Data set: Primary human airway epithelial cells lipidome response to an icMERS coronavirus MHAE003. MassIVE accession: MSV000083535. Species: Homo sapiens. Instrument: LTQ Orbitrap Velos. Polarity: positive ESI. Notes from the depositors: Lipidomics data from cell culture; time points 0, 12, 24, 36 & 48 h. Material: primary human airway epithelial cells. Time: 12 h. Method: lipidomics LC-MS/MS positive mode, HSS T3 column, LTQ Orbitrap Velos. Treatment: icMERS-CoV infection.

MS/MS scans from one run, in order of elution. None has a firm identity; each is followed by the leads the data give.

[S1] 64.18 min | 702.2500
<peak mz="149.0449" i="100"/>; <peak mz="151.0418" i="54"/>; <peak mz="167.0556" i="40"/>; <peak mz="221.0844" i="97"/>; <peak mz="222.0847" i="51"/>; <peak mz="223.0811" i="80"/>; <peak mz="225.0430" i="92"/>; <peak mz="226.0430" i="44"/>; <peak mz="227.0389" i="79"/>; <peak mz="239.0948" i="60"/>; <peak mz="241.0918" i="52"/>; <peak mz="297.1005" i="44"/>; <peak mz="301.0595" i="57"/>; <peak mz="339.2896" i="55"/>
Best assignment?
No annotation.

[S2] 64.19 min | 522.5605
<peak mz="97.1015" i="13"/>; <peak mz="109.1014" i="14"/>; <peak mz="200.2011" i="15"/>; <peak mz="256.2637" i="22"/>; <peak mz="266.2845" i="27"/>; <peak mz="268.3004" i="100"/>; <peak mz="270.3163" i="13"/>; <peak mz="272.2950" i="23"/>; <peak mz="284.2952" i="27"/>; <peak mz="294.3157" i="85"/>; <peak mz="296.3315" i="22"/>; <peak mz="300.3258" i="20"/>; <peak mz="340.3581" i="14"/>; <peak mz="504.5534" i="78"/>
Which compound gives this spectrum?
Ion C35H72NO+, likely [M+H]+ of C35H71NO; structure open. Confidence 0.71.
Peak formulas, by exact mass: 340.3581 C22H46NO+ loss of C13H26; 300.3258 C19H42NO+; 296.3315 C20H42N+; 294.3157 C20H40N+; 284.2952 C18H38NO+; 272.2950 C17H38NO+; 270.3163 C18H40N+; 268.3004 C18H38N+; 266.2845 C18H36N+; 256.2637 C16H34NO+; 200.2011 C12H26NO+; 109.1014 C8H13+; 97.1015 C7H13+

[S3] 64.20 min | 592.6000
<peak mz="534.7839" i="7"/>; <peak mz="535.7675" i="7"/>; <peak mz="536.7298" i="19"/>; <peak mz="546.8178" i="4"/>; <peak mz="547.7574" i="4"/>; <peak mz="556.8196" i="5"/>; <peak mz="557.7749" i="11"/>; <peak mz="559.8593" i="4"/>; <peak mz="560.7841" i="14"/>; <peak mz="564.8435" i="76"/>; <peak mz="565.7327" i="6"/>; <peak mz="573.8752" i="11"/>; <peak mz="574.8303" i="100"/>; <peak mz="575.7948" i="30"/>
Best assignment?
Likely inorganic or metal-containing ion. Confidence 0.65.

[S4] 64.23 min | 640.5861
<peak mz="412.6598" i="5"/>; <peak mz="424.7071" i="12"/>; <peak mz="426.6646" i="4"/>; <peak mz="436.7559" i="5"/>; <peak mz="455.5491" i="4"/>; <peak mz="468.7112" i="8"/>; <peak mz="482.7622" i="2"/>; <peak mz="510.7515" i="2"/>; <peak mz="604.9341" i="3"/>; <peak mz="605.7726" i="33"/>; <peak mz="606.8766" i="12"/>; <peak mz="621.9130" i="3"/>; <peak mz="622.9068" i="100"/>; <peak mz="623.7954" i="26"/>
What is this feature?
Ion formula probably C39H78NO5+. Much of the strong signal is not assigned to this ion.

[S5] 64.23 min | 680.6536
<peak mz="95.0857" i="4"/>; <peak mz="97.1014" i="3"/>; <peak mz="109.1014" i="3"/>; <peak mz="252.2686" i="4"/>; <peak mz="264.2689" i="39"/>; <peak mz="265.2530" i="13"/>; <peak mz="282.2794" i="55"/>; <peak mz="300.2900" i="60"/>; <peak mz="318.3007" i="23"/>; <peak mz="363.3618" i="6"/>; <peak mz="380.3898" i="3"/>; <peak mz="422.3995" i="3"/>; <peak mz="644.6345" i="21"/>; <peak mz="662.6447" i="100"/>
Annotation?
Tentatively the lipid Cer 43:1;O3 (C43H85NO4, [M+H]+). Confidence 0.53.
Peak formulas, by exact mass: 662.6447 C43H84NO3+ loss of H2O; 644.6345 C43H82NO2+ loss of 2 H2O; 363.3618 C25H47O+; 318.3007 C18H40NO3+; 300.2900 C18H38NO2+; 282.2794 C18H36NO+; 265.2530 C18H33O+; 264.2689 C18H34N+; 252.2686 C17H34N+

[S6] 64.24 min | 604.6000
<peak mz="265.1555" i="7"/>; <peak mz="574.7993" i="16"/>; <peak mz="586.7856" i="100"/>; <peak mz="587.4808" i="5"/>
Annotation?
Likely inorganic or metal-containing ion. Confidence 0.65.

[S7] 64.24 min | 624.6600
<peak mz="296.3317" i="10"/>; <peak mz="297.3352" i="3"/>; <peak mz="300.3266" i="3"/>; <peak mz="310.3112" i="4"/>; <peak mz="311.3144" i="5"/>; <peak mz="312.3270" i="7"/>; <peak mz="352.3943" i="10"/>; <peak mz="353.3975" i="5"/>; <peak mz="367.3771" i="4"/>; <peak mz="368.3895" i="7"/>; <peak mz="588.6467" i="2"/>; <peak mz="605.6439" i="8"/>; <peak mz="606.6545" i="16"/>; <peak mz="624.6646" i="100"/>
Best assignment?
Ion C41H86NO2+, likely [M+H]+ of C41H85NO2; structure open. Confidence 0.71.
Peak formulas, by exact mass: 624.6646 C41H86NO2+ precursor; 606.6545 C41H84NO+ loss of H2O; 588.6467 C41H82N+ loss of 2 H2O; 368.3895 C24H50NO+; 352.3943 C24H50N+; 312.3270 C20H42NO+; 310.3112 C20H40NO+; 300.3266 C19H42NO+; 296.3317 C20H42N+

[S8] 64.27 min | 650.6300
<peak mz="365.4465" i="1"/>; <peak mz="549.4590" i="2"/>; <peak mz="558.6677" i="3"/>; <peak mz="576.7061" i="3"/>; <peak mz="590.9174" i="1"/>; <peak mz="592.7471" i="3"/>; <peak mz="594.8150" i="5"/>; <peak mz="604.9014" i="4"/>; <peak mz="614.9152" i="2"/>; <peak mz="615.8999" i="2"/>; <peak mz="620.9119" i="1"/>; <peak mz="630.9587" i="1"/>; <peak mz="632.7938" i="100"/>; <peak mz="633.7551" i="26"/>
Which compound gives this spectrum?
Likely inorganic or metal-containing ion. Confidence 0.65.

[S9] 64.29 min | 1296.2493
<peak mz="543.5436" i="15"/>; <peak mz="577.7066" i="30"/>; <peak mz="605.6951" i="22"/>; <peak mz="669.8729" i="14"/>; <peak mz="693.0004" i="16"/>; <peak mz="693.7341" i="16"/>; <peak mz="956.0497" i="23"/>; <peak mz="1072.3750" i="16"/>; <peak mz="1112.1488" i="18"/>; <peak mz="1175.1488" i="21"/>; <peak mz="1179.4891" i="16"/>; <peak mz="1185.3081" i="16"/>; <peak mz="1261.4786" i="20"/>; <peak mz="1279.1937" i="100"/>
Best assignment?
Ion formula probably C84H163N2O6+. Another ion of the same compound would help confirm this. Much of the strong signal is not assigned to this ion.

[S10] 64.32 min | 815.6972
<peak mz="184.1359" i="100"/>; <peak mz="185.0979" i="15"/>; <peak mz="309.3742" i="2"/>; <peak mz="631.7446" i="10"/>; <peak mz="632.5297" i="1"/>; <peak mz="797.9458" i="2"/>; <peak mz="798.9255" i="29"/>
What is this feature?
Ion formula probably C47H96N2O6P+.

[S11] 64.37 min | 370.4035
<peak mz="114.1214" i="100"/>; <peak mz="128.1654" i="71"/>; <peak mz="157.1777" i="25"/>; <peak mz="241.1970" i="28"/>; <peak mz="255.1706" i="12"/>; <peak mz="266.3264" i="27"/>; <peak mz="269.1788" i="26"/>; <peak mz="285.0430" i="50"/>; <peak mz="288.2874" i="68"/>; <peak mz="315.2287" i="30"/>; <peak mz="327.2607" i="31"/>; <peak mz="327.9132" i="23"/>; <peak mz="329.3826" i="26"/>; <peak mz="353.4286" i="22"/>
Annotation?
Ion formula C24H52NO+; adduct and structure open. This scan alone may not settle the call. Much of the strong signal is not assigned to this ion.

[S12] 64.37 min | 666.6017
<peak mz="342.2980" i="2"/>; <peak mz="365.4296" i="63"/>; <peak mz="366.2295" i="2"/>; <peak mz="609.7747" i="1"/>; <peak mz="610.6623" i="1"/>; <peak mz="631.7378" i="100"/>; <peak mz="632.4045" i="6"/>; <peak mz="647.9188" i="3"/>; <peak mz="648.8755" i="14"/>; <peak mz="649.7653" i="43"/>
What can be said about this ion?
Ion formula probably C41H80NO5+. Much of the strong signal is not assigned to this ion.

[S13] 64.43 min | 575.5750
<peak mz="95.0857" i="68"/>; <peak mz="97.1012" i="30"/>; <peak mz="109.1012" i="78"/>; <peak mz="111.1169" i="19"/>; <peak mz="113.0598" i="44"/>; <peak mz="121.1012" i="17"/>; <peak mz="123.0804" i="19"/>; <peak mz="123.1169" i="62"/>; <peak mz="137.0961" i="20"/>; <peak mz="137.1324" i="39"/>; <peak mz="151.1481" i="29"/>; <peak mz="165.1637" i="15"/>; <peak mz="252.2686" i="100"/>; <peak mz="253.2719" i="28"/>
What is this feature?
Ion formula probably C39H75O2+. Confidence 0.56.
Peak formulas, by exact mass: 165.1637 C12H21+; 151.1481 C11H19+; 137.1324 C10H17+; 137.0961 C9H13O+; 123.1169 C9H15+; 123.0804 C8H11O+; 121.1012 C9H13+; 113.0598 C6H9O2+; 111.1169 C8H15+; 109.1012 C8H13+; 97.1012 C7H13+; 95.0857 C7H11+

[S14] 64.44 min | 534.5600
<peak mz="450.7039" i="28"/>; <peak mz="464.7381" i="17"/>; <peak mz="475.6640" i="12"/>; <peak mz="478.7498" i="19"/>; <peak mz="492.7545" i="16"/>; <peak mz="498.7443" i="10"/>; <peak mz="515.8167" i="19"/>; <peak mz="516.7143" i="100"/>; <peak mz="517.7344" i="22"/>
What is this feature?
Ion formula probably C36H72NO+. This scan alone may not settle the call.

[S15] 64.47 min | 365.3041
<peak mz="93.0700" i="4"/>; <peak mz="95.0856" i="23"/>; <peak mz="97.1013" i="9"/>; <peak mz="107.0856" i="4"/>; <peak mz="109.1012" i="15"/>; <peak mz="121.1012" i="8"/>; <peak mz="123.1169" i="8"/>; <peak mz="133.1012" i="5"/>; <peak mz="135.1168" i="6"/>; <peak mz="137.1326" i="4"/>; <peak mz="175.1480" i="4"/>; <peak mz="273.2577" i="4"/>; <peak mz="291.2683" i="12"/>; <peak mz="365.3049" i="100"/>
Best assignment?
Tentatively the lipid MG 20:2 (C23H42O4, [M+H-H2O]+). Confidence 0.50.
Peak formulas, by exact mass: 365.3049 C23H41O3+ precursor; 291.2683 C20H35O+ loss of C3H6O2; 273.2577 C20H33+ loss of C3H8O3; 175.1480 C13H19+ loss of C10H22O3; 137.1326 C10H17+; 135.1168 C10H15+; 133.1012 C10H13+; 123.1169 C9H15+; 121.1012 C9H13+; 109.1012 C8H13+; 107.0856 C8H11+; 97.1013 C7H13+; 95.0856 C7H11+; 93.0700 C7H9+

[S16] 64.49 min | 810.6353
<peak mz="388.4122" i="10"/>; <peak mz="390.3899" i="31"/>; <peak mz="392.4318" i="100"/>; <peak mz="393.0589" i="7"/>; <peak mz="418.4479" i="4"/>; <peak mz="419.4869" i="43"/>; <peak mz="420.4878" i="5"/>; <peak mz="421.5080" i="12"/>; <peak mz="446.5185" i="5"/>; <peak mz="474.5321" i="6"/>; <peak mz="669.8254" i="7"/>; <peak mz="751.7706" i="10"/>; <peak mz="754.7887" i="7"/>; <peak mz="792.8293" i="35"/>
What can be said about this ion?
Ion formula probably C47H89NO7P+. Much of the strong signal is not assigned to this ion.

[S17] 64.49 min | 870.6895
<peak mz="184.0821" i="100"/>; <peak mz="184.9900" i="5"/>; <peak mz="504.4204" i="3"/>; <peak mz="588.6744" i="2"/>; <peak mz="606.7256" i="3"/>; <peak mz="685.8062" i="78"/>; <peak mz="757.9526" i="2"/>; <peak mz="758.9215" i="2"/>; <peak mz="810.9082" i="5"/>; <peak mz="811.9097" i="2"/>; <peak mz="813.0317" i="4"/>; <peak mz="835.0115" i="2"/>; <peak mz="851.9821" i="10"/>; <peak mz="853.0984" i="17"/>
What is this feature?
Ion formula probably C50H97NO8P+. This scan alone may not settle the call.

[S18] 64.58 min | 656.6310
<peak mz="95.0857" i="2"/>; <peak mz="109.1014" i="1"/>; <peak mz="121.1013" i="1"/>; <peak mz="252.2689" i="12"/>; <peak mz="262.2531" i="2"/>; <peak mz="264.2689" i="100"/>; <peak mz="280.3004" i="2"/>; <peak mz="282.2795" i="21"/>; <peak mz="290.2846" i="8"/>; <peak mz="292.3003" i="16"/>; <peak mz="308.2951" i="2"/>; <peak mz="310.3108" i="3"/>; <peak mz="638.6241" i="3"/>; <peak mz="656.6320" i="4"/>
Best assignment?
Ion formula probably C44H82NO2+. Confidence 0.83.
Peak formulas, by exact mass: 656.6320 C44H82NO2+ precursor; 292.3003 C20H38N+; 290.2846 C20H36N+; 282.2795 C18H36NO+; 264.2689 C18H34N+; 252.2689 C17H34N+

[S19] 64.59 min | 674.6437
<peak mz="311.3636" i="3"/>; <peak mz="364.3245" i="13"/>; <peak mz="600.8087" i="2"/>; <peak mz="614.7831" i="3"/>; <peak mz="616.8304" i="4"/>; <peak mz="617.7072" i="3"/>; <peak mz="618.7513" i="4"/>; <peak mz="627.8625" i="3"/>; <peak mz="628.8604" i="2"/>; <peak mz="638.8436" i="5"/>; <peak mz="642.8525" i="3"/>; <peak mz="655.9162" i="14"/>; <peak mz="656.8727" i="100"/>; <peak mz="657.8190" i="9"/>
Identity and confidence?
Likely inorganic or metal-containing ion. Confidence 0.65.

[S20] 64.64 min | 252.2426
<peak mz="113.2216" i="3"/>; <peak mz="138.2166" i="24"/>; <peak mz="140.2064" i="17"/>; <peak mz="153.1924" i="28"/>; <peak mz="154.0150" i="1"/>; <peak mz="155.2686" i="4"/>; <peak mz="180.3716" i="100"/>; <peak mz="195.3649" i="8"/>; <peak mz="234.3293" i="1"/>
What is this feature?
Ion formula C15H30N3+; adduct and structure open. This scan alone may not settle the call. Much of the strong signal is not assigned to this ion.

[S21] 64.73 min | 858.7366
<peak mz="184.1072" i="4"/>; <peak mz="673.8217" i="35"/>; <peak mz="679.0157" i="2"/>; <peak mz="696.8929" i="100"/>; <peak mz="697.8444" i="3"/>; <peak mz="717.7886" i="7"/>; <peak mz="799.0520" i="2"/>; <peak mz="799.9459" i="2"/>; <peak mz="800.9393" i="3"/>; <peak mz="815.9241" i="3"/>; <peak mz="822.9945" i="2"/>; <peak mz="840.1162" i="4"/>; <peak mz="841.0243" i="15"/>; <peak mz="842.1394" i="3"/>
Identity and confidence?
Ion formula probably C50H100NO9+. This scan alone may not settle the call. Much of the strong signal is not assigned to this ion.

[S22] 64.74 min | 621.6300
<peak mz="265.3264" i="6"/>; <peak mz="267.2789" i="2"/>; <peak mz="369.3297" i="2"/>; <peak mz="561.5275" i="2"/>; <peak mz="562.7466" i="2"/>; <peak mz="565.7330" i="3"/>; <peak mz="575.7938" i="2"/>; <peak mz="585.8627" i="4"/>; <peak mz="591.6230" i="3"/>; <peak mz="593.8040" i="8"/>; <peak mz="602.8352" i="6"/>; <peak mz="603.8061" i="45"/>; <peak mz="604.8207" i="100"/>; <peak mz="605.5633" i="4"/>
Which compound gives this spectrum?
Likely inorganic or metal-containing ion. Confidence 0.65.

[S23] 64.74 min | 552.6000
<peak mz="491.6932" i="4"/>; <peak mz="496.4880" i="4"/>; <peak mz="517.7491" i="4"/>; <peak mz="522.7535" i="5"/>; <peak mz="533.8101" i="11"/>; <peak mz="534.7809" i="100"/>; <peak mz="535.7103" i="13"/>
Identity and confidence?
Likely inorganic or metal-containing ion. Confidence 0.80.

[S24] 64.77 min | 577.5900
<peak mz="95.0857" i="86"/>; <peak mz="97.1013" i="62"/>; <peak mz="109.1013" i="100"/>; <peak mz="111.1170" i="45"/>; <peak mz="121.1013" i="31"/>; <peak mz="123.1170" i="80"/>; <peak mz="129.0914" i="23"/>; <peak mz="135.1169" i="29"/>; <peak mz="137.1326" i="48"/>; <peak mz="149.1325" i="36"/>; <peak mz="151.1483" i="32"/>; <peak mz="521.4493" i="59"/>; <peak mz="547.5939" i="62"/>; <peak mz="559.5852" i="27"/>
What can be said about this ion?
Ion C39H77O2+, likely [M+H]+ of C39H76O2; structure open. Confidence 0.79.
Peak formulas, by exact mass: 151.1483 C11H19+; 149.1325 C11H17+; 137.1326 C10H17+; 135.1169 C10H15+; 129.0914 C7H13O2+; 123.1170 C9H15+; 121.1013 C9H13+; 111.1170 C8H15+; 109.1013 C8H13+; 97.1013 C7H13+; 95.0857 C7H11+

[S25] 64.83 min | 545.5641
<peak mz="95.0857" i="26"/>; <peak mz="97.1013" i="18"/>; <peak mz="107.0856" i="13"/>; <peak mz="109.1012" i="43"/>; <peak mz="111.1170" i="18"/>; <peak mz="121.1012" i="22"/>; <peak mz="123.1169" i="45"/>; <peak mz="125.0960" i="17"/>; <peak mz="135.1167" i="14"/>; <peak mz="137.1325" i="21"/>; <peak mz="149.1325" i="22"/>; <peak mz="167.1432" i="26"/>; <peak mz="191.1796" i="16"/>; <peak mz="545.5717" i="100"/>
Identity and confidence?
Ranked ion formulas (unconfirmed): C38H73O+ (97% of fragment height). Assuming C38H73O+: main product ions: 191.1796 C14H23+, 167.1432 C11H19O+, 149.1325 C11H17+, 137.1325 C10H17+, 135.1167 C10H15+, 125.0960 C8H13O+, 123.1169 C9H15+, 121.1012 C9H13+, 111.1170 C8H15+, 109.1012 C8H13+, 107.0856 C8H11+, 97.1013 C7H13+, 95.0857 C7H11+.

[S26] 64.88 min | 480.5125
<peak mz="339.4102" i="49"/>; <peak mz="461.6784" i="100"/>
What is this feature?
Ion formula probably C32H66NO+. This scan alone may not settle the call.

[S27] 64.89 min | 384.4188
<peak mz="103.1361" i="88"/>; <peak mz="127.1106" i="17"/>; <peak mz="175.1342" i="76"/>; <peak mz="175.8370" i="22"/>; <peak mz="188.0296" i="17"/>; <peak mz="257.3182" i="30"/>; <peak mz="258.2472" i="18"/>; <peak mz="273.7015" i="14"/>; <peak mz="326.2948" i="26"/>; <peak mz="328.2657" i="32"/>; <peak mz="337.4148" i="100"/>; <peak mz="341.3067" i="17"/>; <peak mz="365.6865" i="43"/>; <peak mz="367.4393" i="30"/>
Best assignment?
Ion formula probably C25H54NO+. This scan alone may not settle the call. Much of the strong signal is not assigned to this ion.

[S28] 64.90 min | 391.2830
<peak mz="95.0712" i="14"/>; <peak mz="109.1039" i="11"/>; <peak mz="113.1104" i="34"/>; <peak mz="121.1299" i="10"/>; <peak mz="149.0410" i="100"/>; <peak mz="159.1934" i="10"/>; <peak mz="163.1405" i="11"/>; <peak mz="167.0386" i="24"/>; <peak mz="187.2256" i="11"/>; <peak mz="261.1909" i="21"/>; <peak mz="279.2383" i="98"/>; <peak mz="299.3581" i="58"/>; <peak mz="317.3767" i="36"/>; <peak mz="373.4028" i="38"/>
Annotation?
Ion formula probably C24H39O4+. This scan alone may not settle the call. Much of the strong signal is not assigned to this ion.

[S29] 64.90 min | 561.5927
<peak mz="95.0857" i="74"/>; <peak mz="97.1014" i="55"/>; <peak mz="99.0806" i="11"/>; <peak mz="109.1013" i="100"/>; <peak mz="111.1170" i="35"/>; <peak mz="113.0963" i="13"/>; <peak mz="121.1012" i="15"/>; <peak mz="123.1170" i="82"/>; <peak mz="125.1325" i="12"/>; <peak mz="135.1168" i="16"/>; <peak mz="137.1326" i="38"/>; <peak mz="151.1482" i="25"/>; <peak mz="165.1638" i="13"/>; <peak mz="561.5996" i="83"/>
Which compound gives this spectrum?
By mass alone: 165.1638 C12H21+, 151.1482 C11H19+, 137.1326 C10H17+, 135.1168 C10H15+, 125.1325 C9H17+, 123.1170 C9H15+, 121.1012 C9H13+, 113.0963 C7H13O+, 111.1170 C8H15+, 109.1013 C8H13+, 99.0806 C6H11O+, 97.1014 C7H13+, 95.0857 C7H11+.
